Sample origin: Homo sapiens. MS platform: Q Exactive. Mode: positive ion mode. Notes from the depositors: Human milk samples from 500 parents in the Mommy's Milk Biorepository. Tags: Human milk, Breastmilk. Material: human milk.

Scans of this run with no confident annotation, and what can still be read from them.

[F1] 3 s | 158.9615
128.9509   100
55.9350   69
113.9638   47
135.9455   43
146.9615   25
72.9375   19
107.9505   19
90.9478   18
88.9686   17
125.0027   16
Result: Likely inorganic or metal-containing ion. Confidence 0.80.

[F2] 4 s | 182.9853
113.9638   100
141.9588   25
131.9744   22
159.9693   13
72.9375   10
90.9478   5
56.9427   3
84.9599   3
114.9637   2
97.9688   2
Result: Likely inorganic or metal-containing ion. Confidence 0.80.

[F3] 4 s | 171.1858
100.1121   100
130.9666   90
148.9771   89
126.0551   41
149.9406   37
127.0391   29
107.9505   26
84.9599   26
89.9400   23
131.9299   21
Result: Ion C10H23N2+, likely [M+H]+ of C10H22N2; structure open. Some main peaks are unassigned, so the spectrum may be mixed.

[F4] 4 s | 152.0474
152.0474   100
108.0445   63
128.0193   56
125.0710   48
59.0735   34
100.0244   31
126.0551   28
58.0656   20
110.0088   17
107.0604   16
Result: Best ion formula, uncertain: C6H11KNO+. Another ion of the same compound would help confirm this. Some main peaks are unassigned, so the spectrum may be mixed.

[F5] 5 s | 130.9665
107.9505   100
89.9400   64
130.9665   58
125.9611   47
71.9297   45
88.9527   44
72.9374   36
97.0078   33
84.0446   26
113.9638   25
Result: Reads as iron adduct ion (FeC2H5NO2+). Confidence 0.97.

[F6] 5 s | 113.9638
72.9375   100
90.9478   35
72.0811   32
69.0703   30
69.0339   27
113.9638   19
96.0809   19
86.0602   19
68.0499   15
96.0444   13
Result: Reads as iron adduct ion (FeC2H4NO+). A better scan would help confirm this. Confidence 0.92.

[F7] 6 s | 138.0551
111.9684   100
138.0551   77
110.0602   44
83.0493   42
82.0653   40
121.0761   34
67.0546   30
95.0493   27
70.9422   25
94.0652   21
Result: Precursor loses CO to 110.0602, HNCO to 95.0493, CO2 to 94.0652. The ion is C7H8NO2+.

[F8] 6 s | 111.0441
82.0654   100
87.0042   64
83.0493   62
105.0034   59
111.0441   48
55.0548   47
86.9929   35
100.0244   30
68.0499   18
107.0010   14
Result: Precursor loses CO to 83.0493. By mass alone: 83.0493 C5H7O+. Formula: undetermined. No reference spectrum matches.

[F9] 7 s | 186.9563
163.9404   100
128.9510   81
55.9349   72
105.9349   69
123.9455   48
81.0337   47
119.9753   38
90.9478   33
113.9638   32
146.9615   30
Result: Likely inorganic or metal-containing ion. Confidence 0.80.

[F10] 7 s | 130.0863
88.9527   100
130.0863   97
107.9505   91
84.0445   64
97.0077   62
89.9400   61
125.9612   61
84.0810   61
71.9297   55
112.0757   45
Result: Precursor loses H2O to 112.0757, CH2O2 to 84.0810, C2H6O to 84.0445. Ion C6H12NO2+, likely [M+H]+ of C6H11NO2; structure open.

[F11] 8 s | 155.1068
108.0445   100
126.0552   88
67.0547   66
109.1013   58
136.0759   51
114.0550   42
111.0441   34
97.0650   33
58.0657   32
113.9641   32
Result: Precursor loses CH2O2 to 109.1013. Ion C9H15O2+, likely [M+H]+ of C9H14O2; structure open. Some main peaks are unassigned, so the spectrum may be mixed.

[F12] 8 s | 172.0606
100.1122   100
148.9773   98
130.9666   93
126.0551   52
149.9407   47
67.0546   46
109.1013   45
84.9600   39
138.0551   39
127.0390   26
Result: Precursor loses CH3NO to 127.0390, CH2O2 to 126.0551. The ion is C7H10NO4+. A better scan would help confirm this. Some main peaks are unassigned, so the spectrum may be mixed.

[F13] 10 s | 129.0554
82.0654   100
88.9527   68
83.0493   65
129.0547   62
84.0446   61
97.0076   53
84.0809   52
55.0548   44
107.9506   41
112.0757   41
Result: Precursor loses CH2O2 to 83.0493, C2H2O3 to 55.0548. By mass alone: 84.0446 C4H6NO+, 83.0493 C5H7O+. Often a marker: 84.0446 (glutamate or glutamine fragment); isomers are possible. Formula: undetermined. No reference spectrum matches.

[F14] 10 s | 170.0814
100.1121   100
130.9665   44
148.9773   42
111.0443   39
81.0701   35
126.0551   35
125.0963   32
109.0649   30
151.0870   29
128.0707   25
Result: Precursor loses C2H2O to 128.0707. Best ion formula, uncertain: C8H12NO3+. Confidence 0.57.

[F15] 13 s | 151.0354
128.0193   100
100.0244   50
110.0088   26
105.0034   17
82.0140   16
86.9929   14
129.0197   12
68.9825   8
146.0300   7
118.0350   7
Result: Reads as magnesium adduct ion (MgC5H7N2O2+). Confidence 0.79.

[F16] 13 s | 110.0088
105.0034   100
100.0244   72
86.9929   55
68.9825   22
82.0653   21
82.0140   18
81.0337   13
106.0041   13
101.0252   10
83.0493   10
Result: Reads as magnesium adduct ion (MgC3H4NO2+). Confidence 0.96.

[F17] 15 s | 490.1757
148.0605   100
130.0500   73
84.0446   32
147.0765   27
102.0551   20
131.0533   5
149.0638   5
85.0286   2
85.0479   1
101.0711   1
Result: Reads as magnesium adduct ion (MgC17H30N4O11+). Confidence 0.56.

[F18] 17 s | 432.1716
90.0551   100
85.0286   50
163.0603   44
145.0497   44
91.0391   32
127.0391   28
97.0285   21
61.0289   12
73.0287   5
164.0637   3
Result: Best ion formula, uncertain: C15H30NO13+. Confidence 0.58.

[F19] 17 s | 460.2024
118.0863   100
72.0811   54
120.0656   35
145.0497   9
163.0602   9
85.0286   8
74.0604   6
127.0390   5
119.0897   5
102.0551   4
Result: By mass alone: 120.0656 C4H10NO3+, 118.0863 C5H12NO2+, 72.0811 C4H10N+. Candidate ion formulas, none certain: C17H34NO13+ 0.79. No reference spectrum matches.

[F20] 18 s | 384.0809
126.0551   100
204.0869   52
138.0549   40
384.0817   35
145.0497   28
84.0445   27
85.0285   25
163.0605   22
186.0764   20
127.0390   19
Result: By mass alone: 145.0497 C6H9O4+, 138.0549 C7H8NO2+, 126.0551 C6H8NO2+. Candidate ion formulas, none certain: C11H19N3O10P+ 0.19. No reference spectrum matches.

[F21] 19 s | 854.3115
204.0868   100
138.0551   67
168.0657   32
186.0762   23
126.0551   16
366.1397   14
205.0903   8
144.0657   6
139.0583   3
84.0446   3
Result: Ion C32H56NO25+, likely [M+H]+ of C32H55NO25; structure open. Confidence 0.99.
Structure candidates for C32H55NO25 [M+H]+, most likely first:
  CC(=O)NC1C(OC2C(O)C(CO)OC(OC3C(CO)OC(O)C(O)C3O)C2O)OC(CO)C(OC2OC(C)C(O)C(O)C2O)C1OC1OC(CO)C(O)C(O)C1O 0.05
  Glycan LNFP III, CC(=O)NC1C(OC2C(O)C(CO)OC(OC3C(CO)OC(O)C(O)C3O)C2O)OC(CO)C(OC2OC(CO)C(O)C(O)C2O)C1OC1OC(C)C(O)C(O)C1O 0.05
  CC(=O)NC1C(OC2C(CO)OC(OC3C(CO)OC(O)C(O)C3O)C(O)C2O)OC(CO)C(OC2OC(CO)C(O)C(O)C2O)C1OC1OC(C)C(O)C(O)C1O 0.04
  Lacto-N-fucopentaose-2, CC(=O)NC1C(OC2C(O)C(CO)OC(OC(C(O)CO)C(O)C(O)C=O)C2O)OC(CO)C(OC2OC(C)C(O)C(O)C2O)C1OC1OC(CO)C(O)C(O)C1O 0.04
  other 0.82

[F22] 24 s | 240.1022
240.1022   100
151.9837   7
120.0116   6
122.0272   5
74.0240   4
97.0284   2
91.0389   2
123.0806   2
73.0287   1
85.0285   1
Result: By mass alone: 91.0389 C3H7O3+, 74.0240 C2H4NO2+, 73.0287 C3H5O2+. Formula: undetermined. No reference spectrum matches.

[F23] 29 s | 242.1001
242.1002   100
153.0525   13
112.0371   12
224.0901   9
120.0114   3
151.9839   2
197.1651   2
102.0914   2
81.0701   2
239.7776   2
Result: Precursor loses H2O to 224.0901. [M+Na]+ of C9H17NO5, probably pantothenic acid, CC(C)(CO)C(O)C(=O)NCCC(=O)O. Confidence 0.79.
Structure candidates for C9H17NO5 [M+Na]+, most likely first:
  pantothenic acid, CC(C)(CO)C(O)C(=O)NCCC(=O)O 0.79
  other 0.21

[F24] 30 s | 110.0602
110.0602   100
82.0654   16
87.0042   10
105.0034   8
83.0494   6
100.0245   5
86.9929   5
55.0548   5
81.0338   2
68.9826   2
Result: Precursor loses HCN to 83.0494, CO to 82.0654. The ion is C6H8NO+. A better scan would help confirm this.

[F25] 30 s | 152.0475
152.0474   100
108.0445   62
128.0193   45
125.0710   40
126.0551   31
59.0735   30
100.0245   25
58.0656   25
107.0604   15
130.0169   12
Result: By mass alone: 108.0445 C6H6NO+, 58.0656 C3H8N+. Formula: undetermined. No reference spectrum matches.

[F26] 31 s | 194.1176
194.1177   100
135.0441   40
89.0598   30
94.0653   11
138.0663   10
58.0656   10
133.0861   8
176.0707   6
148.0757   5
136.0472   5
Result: Precursor loses C2H6O to 148.0757, C3H9N to 135.0441. Ion C11H16NO2+, likely [M+H]+ of C11H15NO2; structure open. Confidence 0.82.

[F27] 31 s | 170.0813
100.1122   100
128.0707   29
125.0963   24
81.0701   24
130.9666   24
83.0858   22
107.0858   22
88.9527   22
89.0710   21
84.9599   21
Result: Precursor loses C2H2O to 128.0707. Best ion formula, uncertain: C8H12NO3+. Confidence 0.57.

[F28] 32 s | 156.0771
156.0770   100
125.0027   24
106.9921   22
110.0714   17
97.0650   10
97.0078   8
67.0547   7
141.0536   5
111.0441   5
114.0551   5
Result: Precursor loses CH2O2 to 110.0714. Ion C6H10N3O2+, likely [M+H]+ of C6H9N3O2; structure open.

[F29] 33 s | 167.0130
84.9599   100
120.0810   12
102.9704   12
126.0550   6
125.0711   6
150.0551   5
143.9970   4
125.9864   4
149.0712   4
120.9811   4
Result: Reads as calcium adduct ion (CaC5H7N2O2+). Confidence 0.65.

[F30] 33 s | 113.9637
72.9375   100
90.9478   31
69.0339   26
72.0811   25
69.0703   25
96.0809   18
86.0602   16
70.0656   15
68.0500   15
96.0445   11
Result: Reads as iron adduct ion (FeC2H4NO+). A better scan would help confirm this. Confidence 0.95.
